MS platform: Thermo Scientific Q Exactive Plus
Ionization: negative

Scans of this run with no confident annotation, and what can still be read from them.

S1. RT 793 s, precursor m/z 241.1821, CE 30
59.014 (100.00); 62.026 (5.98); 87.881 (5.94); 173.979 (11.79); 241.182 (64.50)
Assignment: C14H25O3-; most likely C14H26O3 as [M-H]-. No structure assigned. This scan alone may not settle the call.
Peak formulas, by exact mass: 59.014 = C2H3O2-; 241.182 = C14H25O3- (precursor)

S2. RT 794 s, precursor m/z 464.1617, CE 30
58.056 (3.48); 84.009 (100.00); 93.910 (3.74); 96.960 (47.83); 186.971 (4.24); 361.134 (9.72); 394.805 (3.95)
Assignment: No confident formula. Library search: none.

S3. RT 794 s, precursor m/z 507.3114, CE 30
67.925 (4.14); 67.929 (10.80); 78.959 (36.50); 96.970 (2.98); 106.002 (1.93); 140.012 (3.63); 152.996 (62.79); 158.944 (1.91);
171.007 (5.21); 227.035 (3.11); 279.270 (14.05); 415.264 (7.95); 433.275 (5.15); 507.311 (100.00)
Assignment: C25H48O8P-; most likely C25H49O8P as [M-H]-. No structure assigned. Likely class: Glycerophospholipids.
Peak formulas, by exact mass: 78.959 = O3P-; 96.970 = H2O4P-; 152.996 = C3H6O5P-; 171.007 = C3H8O6P-; 279.270 = C19H35O-; 507.311 = C25H48O8P- (precursor)

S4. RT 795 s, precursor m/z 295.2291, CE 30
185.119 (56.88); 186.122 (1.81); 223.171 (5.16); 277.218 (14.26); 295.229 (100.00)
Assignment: Tentatively the lipid FA 18:2;O (C18H32O3, [M-H]-).
Peak formulas, by exact mass: 185.119 = C10H17O3-; 223.171 = C14H23O2-; 277.218 = C18H29O2-; 295.229 = C18H31O3- (precursor)

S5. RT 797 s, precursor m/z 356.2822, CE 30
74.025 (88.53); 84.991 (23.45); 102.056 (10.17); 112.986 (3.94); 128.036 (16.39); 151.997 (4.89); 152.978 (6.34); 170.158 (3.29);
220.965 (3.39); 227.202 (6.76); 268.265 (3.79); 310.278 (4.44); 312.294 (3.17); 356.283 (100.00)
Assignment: Tentative formulas, best first: C20H38NO4- (39% of fragment height). Under C20H38NO4-: main product ions: 268.265 C17H34NO-, 227.202 C14H27O2-, 128.036 C5H6NO3-, 102.056 C4H8NO2-, 74.025 C2H4NO2-. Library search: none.

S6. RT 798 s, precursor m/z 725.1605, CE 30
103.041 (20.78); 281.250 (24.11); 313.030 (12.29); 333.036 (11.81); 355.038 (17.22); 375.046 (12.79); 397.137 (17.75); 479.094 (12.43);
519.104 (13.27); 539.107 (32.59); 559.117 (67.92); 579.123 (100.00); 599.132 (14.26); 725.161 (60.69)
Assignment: Tentative formulas, best first: C41H29N2O9S- (91% of fragment height). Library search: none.

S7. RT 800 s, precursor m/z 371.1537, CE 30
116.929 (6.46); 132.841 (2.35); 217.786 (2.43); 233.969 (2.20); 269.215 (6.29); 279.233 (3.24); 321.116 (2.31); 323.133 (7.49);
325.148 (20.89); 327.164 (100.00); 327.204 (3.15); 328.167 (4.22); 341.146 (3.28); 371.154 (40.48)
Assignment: Mass differences fit CO2 to 327.164, CH2O2 to 325.148. Tentative formulas, best first: C18H27O6S- (52% of fragment height); C21H24ClN2O2- (49% of fragment height). Under C18H27O6S-: main product ions: 327.164 C17H27O4S-, 325.148 C17H25O4S-, 323.133 C17H23O4S-. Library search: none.

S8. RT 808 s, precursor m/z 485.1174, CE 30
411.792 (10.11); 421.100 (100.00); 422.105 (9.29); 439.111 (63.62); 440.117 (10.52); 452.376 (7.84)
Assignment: Mass differences fit CH2O2 to 439.111, CH2O2 + H2O to 421.100. No confident formula. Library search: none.

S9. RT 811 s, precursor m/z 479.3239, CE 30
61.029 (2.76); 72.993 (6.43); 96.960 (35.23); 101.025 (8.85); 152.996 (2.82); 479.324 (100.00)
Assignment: Tentative formulas, best first: C25H51O4S2- (89% of fragment height). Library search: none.

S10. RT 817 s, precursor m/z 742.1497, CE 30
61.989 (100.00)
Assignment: No confident formula. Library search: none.

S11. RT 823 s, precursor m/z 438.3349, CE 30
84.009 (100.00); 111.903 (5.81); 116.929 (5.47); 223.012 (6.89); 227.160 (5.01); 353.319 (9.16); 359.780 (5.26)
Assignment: Tentative formulas, best first: C24H44N3O4- (40% of fragment height). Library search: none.

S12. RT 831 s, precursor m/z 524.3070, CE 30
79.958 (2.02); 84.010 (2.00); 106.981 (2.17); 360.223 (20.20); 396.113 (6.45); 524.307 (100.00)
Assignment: C28H46NO6S-; most likely C28H47NO6S as [M-H]-. No structure assigned. This scan alone may not settle the call.
Peak formulas, by exact mass: 84.010 = C3H2NO2-; 106.981 = C2H3O3S-; 360.223 = C18H34NO4S-; 524.307 = C28H46NO6S- (precursor)

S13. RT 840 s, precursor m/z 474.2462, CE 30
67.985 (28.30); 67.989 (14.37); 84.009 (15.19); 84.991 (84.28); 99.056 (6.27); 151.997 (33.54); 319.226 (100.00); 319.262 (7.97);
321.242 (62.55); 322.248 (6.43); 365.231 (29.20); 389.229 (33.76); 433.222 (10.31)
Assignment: No confident formula. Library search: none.

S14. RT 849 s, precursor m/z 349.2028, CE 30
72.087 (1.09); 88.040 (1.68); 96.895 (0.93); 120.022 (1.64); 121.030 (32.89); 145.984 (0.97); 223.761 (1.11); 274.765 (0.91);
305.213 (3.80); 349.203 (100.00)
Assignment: C20H29O5-; most likely C20H30O5 as [M-H]-. No structure assigned. Likely class: Benzene and substituted derivatives.
Chance of each structure for C20H30O5 [M-H]-: CCCCCCCCCCOCCOC(=O)c1ccc(C(=O)O)cc1 (in silico), p=14%; other, p=86%
Peak formulas, by exact mass: 121.030 = C7H5O2-; 305.213 = C19H29O3-; 349.203 = C20H29O5- (precursor)

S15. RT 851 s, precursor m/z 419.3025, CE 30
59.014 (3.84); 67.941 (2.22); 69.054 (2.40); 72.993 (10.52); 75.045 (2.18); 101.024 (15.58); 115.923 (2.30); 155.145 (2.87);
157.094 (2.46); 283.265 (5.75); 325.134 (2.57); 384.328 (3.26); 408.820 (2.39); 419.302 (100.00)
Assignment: Tentative formulas, best first: C22H43O7- (57% of fragment height). If right, neutral C22H44O7, [M-H]-. Under C22H43O7-: peaks explained: 283.265 C18H35O2-, 155.145 C10H19O-, 101.024 C4H5O3-, 75.045 C3H7O2-, 72.993 C2HO3-, 59.014 C2H3O2-. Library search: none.

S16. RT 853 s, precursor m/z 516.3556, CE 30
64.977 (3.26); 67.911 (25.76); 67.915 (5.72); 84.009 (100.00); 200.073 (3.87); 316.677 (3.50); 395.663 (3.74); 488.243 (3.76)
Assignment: Tentative formulas, best first: C27H50NO8- (37% of fragment height). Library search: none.

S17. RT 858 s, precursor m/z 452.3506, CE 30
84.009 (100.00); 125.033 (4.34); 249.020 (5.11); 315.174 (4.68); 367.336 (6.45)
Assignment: Tentative formulas, best first: C25H46N3O4- (53% of fragment height). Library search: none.

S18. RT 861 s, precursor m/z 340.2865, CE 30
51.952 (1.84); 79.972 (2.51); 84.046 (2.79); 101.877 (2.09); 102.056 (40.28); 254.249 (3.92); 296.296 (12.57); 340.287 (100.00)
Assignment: Tentatively GABA-C16:0, CCCCCCCCCCCCCCCC(=O)NCCCC(=O)O or a related isomer (C20H39NO3, [M-H]-).
Chance of each structure for C20H39NO3 [M-H]-: GABA-C16:0, CCCCCCCCCCCCCCCC(=O)NCCCC(=O)O, p=68%; other, p=32%
Peak formulas, by exact mass: 84.046 = C4H6NO-; 102.056 = C4H8NO2-; 254.249 = C16H32NO-; 296.296 = C19H38NO-; 340.287 = C20H38NO3- (precursor)

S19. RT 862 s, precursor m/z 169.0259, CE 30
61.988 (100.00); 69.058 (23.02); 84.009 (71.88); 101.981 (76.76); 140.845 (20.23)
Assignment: Ion formula probably C6H5N2O4-.
Peak formulas, by exact mass: 84.009 = C3H2NO2-

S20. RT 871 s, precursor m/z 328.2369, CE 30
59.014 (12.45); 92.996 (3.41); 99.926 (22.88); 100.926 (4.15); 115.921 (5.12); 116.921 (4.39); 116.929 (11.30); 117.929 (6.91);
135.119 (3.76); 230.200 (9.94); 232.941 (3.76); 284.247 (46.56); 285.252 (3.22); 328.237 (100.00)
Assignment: Ion formula C22H31O2-; adduct and structure open. The selected precursor is its M+1 isotope peak.

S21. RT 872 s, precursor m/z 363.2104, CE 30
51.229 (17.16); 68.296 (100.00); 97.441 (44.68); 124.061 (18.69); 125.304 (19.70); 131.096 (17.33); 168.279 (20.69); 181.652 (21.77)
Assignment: Ion formula C22H32ClO2-; adduct and structure open. Another ion of the same compound would help confirm this. Some main peaks are unassigned, so the spectrum may be mixed.

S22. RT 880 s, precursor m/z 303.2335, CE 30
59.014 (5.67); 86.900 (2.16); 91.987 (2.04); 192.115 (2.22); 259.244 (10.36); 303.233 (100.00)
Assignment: C20H31O2-; most likely C20H32O2 as [M-H]-. No structure assigned. Likely class: Fatty Acyls.
Peak formulas, by exact mass: 59.014 = C2H3O2-; 192.115 = C12H16O2-•; 259.244 = C19H31-; 303.233 = C20H31O2- (precursor)

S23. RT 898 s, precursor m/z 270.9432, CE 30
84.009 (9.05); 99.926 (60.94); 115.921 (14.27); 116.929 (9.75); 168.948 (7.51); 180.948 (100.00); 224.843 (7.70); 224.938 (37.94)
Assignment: Reads as inorganic or metal-containing ion.

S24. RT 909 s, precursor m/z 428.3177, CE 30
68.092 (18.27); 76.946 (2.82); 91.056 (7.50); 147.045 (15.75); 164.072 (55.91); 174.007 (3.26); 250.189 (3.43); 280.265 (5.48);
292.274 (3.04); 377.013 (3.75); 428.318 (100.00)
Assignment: Tentatively the lipid FA 18:1 amide of phenylalanine (C27H43NO3, [M-H]-).
Peak formulas, by exact mass: 91.056 = C7H7-; 147.045 = C9H7O2-; 164.072 = C9H10NO2-; 280.265 = C18H34NO-; 428.318 = C27H42NO3- (precursor)

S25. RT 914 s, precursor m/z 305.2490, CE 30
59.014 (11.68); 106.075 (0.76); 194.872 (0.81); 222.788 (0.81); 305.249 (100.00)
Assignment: C20H33O2-; most likely C20H34O2 as [M-H]-. No structure assigned.
Peak formulas, by exact mass: 59.014 = C2H3O2-; 305.249 = C20H33O2- (precursor)

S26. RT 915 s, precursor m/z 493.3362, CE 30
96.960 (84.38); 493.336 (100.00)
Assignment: [M-H]- of C29H50O4S; probably beta-Sitosteryl sulfate, CCC(CCC(C)C1CCC2C3CC=C4CC(OS(=O)(=O)O)CCC4(C)C3CCC12C)C(C)C or a near isomer. Likely class: Steroids and steroid derivatives.
Chance of each structure for C29H50O4S [M-H]-: beta-Sitosteryl sulfate, CCC(CCC(C)C1CCC2C3CC=C4CC(OS(=O)(=O)O)CCC4(C)C3CCC12C)C(C)C, p=41%; CCC(CCC(C)C1CCC2C3=CCC4CC(OS(=O)(=O)O)CCC4(C)C3CCC21C)C(C)C, p=11%; CC(C)CCCC(C)C1CCC2(C)C3CC=C4CC(OS(=O)(=O)O)CCC4(C)C3(C)CCC12C, p=9%; CCC(CCC(C)C1CCC2C3C=CC4CC(OS(=O)(=O)O)CCC4(C)C3CCC12C)C(C)C, p=6%; other, p=33%
Peak formulas, by exact mass: 96.960 = HO4S-; 493.336 = C29H49O4S- (precursor)

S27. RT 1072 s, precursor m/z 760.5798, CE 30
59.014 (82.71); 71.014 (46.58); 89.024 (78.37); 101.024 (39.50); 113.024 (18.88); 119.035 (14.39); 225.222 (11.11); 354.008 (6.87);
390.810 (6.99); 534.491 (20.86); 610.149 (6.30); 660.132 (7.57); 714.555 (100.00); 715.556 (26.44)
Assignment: No confident formula. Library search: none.

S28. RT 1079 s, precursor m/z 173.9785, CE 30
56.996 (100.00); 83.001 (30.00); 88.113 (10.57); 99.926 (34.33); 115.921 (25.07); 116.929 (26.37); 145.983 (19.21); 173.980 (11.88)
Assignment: Mass differences fit CO to 145.983. No confident formula. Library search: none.

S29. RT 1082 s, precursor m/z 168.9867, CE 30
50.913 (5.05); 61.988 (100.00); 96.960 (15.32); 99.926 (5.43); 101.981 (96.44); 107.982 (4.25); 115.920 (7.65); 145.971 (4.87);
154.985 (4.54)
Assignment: Reads as inorganic or metal-containing ion.

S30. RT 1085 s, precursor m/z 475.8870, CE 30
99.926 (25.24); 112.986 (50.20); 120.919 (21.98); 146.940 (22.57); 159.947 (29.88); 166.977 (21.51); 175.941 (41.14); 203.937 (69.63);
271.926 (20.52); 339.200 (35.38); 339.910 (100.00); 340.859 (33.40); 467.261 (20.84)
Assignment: Reads as inorganic or metal-containing ion.
